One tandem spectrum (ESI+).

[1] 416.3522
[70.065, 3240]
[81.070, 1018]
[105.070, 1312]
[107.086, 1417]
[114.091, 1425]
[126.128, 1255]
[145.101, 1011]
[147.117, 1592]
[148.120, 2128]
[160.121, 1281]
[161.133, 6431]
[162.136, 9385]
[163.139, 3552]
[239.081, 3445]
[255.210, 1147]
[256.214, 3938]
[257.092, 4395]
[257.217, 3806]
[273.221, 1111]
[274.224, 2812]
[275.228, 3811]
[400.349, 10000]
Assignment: Peaks explained: 161.133 C12H17+, 70.065 C4H8N+. Ion formula C27H46NO2+; adduct and structure open. Much of the strong signal is not assigned to this ion. Observed at 8.4 min.

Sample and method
Source: Solanum lycopersicum
Acquired on: Q Exactive
Study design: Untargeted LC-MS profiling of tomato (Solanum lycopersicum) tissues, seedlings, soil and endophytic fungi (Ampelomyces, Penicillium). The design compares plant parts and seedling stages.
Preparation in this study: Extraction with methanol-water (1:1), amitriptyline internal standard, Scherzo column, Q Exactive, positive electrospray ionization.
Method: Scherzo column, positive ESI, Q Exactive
Material: Roots
Extract: methanol-water (1:1)
Study: Tomato Endophyte Positive Mode
Repository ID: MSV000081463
